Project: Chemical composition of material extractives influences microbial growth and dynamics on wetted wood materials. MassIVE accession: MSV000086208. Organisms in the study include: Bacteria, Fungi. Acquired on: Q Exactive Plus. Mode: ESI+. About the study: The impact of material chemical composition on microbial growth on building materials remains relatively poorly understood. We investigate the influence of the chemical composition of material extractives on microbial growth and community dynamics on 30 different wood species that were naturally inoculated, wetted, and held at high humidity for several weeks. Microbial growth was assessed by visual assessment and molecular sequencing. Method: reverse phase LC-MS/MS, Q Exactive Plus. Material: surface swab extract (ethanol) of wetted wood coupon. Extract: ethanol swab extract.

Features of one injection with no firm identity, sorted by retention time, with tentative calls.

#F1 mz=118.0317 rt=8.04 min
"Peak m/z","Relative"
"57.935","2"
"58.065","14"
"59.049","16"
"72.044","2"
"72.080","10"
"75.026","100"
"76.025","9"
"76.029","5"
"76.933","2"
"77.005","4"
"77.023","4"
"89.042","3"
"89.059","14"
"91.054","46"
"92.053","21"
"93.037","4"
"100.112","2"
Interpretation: Probably not a sample metabolite as such: aluminium adduct ion, AlC2H7N2O2+.

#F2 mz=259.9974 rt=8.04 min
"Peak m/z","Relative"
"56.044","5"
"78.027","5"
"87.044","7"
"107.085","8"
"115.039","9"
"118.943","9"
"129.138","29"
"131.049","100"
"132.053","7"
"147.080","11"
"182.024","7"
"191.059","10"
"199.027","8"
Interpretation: No confident formula. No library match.

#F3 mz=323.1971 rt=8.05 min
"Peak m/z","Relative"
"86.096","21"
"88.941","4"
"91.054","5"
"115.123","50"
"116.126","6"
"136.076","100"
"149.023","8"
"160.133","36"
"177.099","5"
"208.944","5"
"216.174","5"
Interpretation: Fragments with one fitting formula: 115.123 C6H15N2+, 86.096 C5H12N+. Often a marker: 86.096 (leucine or isoleucine immonium); isomers are possible. No confident formula. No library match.

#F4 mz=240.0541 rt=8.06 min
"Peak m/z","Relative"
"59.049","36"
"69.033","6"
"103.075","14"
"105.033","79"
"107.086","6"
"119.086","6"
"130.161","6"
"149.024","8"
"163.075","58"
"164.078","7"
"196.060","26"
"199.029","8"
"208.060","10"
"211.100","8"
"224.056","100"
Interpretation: Fragments with one fitting formula: 107.086 C8H11+, 59.049 C3H7O+. No confident formula. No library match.

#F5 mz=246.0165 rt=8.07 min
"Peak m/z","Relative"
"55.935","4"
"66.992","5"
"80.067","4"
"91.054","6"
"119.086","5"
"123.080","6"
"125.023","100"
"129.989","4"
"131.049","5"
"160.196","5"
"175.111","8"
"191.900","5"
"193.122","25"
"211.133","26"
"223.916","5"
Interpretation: Fragments with one fitting formula: 91.054 C7H7+. No confident formula. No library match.

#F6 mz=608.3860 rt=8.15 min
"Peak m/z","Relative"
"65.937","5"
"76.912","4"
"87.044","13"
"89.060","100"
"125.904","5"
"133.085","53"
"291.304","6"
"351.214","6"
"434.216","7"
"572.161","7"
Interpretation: Fragments with one fitting formula: 89.060 C4H9O2+, 87.044 C4H7O2+. Often a marker: 89.060 (polyethylene glycol unit); isomers are possible. No confident formula. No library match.

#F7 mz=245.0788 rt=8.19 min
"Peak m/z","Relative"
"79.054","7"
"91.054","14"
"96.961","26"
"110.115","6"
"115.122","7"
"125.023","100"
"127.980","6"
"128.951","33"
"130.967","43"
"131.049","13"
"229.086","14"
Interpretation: Fragments with one fitting formula: 91.054 C7H7+, 79.054 C6H7+. No confident formula. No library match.

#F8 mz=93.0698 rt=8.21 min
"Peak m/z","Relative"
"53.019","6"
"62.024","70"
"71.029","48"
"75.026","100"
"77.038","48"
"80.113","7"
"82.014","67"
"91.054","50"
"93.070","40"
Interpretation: Fragments with one fitting formula: 91.054 C7H7+, 77.038 C6H5+. Often a marker: 91.054 (benzyl or tropylium); isomers are possible. No confident formula. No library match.

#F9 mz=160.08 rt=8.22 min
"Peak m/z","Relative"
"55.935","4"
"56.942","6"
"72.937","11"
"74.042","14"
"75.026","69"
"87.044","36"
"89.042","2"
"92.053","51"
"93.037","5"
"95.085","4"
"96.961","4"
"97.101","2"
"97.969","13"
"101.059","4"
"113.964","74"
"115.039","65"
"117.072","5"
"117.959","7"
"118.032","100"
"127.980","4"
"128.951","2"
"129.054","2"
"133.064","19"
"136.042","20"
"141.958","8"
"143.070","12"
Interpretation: No confident formula. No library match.

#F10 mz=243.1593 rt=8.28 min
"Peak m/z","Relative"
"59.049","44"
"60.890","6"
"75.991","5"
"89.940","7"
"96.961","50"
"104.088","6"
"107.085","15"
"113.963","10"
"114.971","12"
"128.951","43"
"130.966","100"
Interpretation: Fragments with one fitting formula: 107.085 C8H11+, 59.049 C3H7O+. No confident formula. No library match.

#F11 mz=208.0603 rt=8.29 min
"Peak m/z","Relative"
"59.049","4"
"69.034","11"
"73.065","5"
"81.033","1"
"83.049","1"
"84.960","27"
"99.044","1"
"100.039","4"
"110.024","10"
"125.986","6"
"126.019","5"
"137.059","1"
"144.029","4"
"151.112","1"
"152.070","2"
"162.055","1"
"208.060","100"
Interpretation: Fragments with one fitting formula: 126.019 C5H4NO3+, 110.024 C5H4NO2+, 100.039 C4H6NO2+, 59.049 C3H7O+. No confident formula. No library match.

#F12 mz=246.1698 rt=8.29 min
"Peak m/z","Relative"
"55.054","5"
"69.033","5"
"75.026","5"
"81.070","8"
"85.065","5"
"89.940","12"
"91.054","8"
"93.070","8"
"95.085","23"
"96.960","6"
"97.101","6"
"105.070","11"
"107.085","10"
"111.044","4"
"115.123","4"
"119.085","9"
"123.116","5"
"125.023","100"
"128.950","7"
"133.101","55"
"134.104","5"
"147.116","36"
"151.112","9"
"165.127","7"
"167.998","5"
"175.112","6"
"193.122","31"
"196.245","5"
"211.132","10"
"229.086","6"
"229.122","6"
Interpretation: Fragments with one fitting formula: 123.116 C9H15+, 97.101 C7H13+, 95.085 C7H11+, 81.070 C6H9+, 55.054 C4H7+. No confident formula. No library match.

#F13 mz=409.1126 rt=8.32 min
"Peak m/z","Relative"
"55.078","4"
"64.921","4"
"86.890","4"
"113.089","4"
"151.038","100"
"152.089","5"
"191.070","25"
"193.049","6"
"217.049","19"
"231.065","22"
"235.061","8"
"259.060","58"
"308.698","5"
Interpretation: No confident formula. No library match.

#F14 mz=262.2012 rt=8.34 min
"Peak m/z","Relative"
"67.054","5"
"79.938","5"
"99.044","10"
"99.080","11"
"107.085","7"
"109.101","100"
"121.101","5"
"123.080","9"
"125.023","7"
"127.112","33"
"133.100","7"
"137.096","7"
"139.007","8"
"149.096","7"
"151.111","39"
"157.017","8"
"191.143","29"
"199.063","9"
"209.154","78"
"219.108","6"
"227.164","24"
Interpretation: No confident formula. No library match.

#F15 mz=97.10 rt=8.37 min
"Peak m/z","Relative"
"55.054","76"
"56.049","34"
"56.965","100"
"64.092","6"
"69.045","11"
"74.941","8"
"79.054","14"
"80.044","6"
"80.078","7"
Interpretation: Fragments with one fitting formula: 55.054 C4H7+. No confident formula. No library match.

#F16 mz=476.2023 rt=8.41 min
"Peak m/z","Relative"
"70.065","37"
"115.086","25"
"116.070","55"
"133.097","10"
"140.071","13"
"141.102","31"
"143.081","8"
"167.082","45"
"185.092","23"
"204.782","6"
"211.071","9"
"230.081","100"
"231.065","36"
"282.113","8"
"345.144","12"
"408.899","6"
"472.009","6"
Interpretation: Fragments with one fitting formula: 116.070 C5H10NO2+, 115.086 C5H11N2O+, 70.065 C4H8N+. Often a marker: 70.065 (proline immonium); isomers are possible. No confident formula. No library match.
